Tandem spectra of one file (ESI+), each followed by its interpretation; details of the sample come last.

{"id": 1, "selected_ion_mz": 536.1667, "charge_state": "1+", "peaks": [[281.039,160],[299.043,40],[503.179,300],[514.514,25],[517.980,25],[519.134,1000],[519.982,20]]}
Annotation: Reads as siloxane background ion. This scan alone may not settle the call. (p = 0.93). Observed at 2.5 min.

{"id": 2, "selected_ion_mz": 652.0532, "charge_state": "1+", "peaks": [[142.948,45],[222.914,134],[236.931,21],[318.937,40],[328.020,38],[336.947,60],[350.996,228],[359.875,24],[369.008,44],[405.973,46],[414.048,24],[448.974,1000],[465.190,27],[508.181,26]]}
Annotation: Reads as inorganic or metal-containing ion. (p = 0.80). Observed at 2.6 min.

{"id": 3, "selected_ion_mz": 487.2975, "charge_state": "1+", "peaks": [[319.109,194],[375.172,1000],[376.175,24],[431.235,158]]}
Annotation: [M+H]+ of C29H43O4P; best candidate, uncertain: CC(C)(C)c1cc2c(c(C(C)(C)C)c1)OP(=O)(O)Oc1c(cc(C(C)(C)C)cc1C(C)(C)C)C2. (p = 0.54). Observed at 2.8 min.
Fragment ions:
  431.235 C25H36O4P+
  375.172 C21H28O4P+
  319.109 C17H20O4P+
Ranked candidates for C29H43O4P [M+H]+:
  CC(C)(C)c1cc2c(c(C(C)(C)C)c1)OP(=O)(O)Oc1c(cc(C(C)(C)C)cc1C(C)(C)C)C2 54%
  CC(C)(C)c1ccc2c(C(C)(C)C)c1Cc1c(C(C)(C)C)ccc(c1C(C)(C)C)OP(=O)(O)O2 4%
  COP1(=O)Oc2c(cc(C(C)(C)C)cc2C(C)(C)C)-c2cc(C(C)(C)C)cc(C(C)(C)C)c2O1 4%
  CC(C)(C)c1cc2c(c(C(C)(C)C)c1)Cc1c(cc(C(C)(C)C)cc1C(C)(C)C)OP(=O)(O)O2 4%
  other 34%

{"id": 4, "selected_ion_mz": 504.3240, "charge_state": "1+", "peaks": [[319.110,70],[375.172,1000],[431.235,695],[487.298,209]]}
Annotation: Best ion formula, uncertain: C29H47NO4P+. (p = 0.59). Observed at 2.8 min.
Fragment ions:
  487.298 C29H44O4P+
  431.235 C25H36O4P+
  375.172 C21H28O4P+
  319.110 C17H20O4P+
Ranked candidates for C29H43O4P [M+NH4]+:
  CC(C)(C)c1cc2c(c(C(C)(C)C)c1)OP(=O)(O)Oc1c(cc(C(C)(C)C)cc1C(C)(C)C)C2 47%
  other 53%

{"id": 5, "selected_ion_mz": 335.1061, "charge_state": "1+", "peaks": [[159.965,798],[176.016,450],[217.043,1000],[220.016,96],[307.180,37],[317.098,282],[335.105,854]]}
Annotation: [M+H]+ of C16H18N2O4S; best candidate, uncertain: Cc1nc(-c2ccc(OCC(C)C)c(C=NO)c2)sc1C(=O)O. (p = 0.54). Observed at 2.8 min.
Fragment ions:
  335.105 C16H19N2O4S+ precursor
  217.043 C11H9N2OS+
  176.016 C9H6NOS+
Ranked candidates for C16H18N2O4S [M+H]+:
  Cc1nc(-c2ccc(OCC(C)C)c(C=NO)c2)sc1C(=O)O 54%
  other 46%

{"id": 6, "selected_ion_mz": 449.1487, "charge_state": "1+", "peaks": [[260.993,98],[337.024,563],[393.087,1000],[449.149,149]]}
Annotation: Best ion formula, uncertain: C19H31O8P2+. This scan alone may not settle the call. (p = 0.71). Observed at 2.9 min.
Fragment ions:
  449.149 C19H31O8P2+ precursor
  393.087 C15H23O8P2+
  337.024 C11H15O8P2+
  260.993 C5H11O8P2+
Ranked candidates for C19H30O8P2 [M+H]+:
  CC(C)(C)c1ccc(OP2(=O)OCC3(COP(=O)(O)OC3)CO2)c(C(C)(C)C)c1 32%
  other 68%

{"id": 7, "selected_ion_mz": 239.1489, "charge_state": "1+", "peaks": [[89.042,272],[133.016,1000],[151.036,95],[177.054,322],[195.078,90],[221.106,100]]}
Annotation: The ion is C10H23O6+. This scan alone may not settle the call. Much of the strong signal is not assigned to this ion. Observed at 3.0 min.

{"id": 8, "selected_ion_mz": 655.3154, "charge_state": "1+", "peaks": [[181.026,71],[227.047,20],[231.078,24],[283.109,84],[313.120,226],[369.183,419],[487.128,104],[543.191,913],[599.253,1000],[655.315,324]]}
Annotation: Losses from the precursor: C4H8 to 599.253. Formula candidates: C40H44N2NaO5+, score 0.21. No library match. Observed at 3.0 min.

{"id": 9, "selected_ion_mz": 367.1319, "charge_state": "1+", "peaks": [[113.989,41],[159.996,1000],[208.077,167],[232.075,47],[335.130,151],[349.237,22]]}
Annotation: The ion is C17H23N2O5S+. This scan alone may not settle the call. Much of the strong signal is not assigned to this ion. Observed at 3.1 min.

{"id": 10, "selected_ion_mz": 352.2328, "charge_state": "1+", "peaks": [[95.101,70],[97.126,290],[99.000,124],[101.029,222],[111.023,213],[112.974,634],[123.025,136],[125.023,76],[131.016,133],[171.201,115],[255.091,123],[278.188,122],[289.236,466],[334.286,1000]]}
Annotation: The ion is C16H34NO7+. This scan alone may not settle the call. Much of the strong signal is not assigned to this ion. Observed at 3.2 min.

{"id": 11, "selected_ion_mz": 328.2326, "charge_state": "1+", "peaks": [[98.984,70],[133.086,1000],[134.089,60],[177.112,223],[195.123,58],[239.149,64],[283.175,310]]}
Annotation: Ion C14H34NO7+, likely [M+NH4]+ of C14H30O7; structure open. (p = 0.81). Observed at 3.2 min.
Fragment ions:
  283.175 C12H27O7+
  239.149 C10H23O6+
  195.123 C8H19O5+
  177.112 C8H17O4+
  133.086 C6H13O3+
Ranked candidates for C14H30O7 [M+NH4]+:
  CCOCCOCCOCCOCCOCCOCCO 47%
  other 53%

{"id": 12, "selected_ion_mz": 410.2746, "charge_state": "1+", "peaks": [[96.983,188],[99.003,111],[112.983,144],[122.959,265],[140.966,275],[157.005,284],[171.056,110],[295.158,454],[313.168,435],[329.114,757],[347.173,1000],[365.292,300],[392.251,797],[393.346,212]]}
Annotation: Best ion formula, uncertain: C19H40NO8+. This scan alone may not settle the call. Much of the strong signal is not assigned to this ion. Observed at 3.2 min.

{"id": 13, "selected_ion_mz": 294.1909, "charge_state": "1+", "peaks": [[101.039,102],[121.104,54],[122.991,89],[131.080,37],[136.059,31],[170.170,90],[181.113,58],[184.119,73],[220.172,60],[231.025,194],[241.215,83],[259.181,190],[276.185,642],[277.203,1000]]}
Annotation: Best ion formula, uncertain: C13H28NO6+. This scan alone may not settle the call. Much of the strong signal is not assigned to this ion. Observed at 3.2 min.

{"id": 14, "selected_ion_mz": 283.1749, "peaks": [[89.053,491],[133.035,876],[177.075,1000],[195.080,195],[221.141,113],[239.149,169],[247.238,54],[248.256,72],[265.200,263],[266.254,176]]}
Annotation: The ion is C12H27O7+. This scan alone may not settle the call. Much of the strong signal is not assigned to this ion. Observed at 3.3 min.

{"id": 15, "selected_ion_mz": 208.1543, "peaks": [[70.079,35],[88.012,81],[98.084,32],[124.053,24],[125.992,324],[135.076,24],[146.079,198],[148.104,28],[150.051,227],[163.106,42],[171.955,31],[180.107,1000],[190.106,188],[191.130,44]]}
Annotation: Best ion formula, uncertain: C9H22NO4+. This scan alone may not settle the call. Much of the strong signal is not assigned to this ion. Observed at 3.3 min.

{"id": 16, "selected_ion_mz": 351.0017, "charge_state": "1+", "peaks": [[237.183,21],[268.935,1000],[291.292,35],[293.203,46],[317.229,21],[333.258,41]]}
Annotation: Likely salt cluster ion: C8H12O8Na5+. This scan alone may not settle the call. (p = 0.95). Observed at 3.4 min.

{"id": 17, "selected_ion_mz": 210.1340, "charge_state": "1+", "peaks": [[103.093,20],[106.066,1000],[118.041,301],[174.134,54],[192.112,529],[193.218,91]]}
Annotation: Best ion formula, uncertain: C8H20NO5+. This scan alone may not settle the call. Observed at 3.4 min.

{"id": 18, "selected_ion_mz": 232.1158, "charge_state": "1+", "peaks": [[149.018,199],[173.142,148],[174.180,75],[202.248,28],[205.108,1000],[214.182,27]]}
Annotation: Best ion formula, uncertain: C8H19NNaO5+. This ion alone may not settle the call. Much of the strong signal is not assigned to this ion. Observed at 3.4 min.

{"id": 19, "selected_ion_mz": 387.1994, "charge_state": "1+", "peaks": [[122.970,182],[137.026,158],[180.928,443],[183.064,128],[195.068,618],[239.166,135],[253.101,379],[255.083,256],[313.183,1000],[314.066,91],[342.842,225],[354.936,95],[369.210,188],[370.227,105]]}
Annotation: Best ion formula, uncertain: C17H32NaO8+. This scan alone may not settle the call. Much of the strong signal is not assigned to this ion. Observed at 3.5 min.

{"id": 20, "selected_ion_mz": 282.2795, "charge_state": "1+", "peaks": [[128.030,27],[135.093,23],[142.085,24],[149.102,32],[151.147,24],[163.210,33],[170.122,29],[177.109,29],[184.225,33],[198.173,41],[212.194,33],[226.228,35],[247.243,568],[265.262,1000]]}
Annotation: Best ion formula, uncertain: C18H36NO+. Much of the strong signal is not assigned to this ion. Observed at 3.5 min.

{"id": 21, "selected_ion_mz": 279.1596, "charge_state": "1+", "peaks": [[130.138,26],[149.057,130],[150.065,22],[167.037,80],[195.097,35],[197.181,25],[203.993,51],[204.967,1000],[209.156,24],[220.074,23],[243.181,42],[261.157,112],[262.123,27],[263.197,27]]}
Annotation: Best ion formula, uncertain: C16H23O4+. This scan alone may not settle the call. Much of the strong signal is not assigned to this ion. Observed at 3.6 min.

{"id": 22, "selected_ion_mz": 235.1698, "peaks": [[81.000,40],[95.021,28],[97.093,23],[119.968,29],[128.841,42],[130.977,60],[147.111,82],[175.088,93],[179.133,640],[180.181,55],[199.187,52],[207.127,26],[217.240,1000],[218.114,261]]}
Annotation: Best ion formula, uncertain: C15H23O2+. This scan alone may not settle the call. Much of the strong signal is not assigned to this ion. Observed at 3.7 min.

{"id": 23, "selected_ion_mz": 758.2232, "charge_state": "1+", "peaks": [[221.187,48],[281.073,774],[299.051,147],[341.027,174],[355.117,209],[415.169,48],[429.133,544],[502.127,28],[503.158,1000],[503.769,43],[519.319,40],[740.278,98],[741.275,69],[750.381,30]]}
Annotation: Reads as siloxane background ion. This scan alone may not settle the call. (p = 0.93). Observed at 3.7 min.

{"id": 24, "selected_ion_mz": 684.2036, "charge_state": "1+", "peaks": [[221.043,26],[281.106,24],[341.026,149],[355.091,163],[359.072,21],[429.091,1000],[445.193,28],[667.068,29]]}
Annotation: Reads as siloxane background ion. This scan alone may not settle the call. (p = 0.93). Observed at 3.7 min.

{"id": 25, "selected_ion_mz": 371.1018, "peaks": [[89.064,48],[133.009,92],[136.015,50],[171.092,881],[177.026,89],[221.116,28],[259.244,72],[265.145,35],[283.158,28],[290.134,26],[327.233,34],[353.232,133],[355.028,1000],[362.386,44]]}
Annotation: Reads as siloxane background ion. This scan alone may not settle the call. (p = 0.93). Observed at 3.7 min.

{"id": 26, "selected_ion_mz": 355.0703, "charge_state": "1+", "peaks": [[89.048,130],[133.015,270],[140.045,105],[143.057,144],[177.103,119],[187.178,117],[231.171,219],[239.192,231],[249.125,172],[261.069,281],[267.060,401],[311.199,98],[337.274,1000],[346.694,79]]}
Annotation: Reads as siloxane background ion. This scan alone may not settle the call. (p = 0.93). Observed at 3.8 min.

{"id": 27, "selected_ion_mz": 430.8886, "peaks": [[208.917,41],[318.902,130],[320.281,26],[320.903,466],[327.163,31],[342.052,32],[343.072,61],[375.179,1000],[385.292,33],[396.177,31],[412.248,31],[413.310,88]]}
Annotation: Reads as inorganic or metal-containing ion. This scan alone may not settle the call. (p = 0.78). Observed at 3.8 min.

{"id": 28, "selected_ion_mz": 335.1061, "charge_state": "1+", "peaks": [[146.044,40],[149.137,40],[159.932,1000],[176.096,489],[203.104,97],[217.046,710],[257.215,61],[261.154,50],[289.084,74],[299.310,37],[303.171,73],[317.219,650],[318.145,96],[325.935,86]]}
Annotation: The ion is C16H19N2O4S+. This scan alone may not settle the call. Much of the strong signal is not assigned to this ion. Observed at 3.9 min.

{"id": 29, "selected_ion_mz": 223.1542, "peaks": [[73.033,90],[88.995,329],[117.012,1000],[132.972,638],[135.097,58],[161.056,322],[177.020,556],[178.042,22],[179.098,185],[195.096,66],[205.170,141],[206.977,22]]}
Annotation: The ion is C10H23O5+. This scan alone may not settle the call. Much of the strong signal is not assigned to this ion. Observed at 3.9 min.

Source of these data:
Sample origin: Homo sapiens
Acquired on: LTQ Orbitrap Velos
Study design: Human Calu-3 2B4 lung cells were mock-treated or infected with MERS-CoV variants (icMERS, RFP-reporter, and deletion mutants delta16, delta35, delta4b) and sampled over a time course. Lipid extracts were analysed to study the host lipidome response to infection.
Material: Calu-3 2B4 cells
Method: lipidomics, positive mode
Treatment: MERS-CoV delta16 mutant infection
Time: 18 hours
Data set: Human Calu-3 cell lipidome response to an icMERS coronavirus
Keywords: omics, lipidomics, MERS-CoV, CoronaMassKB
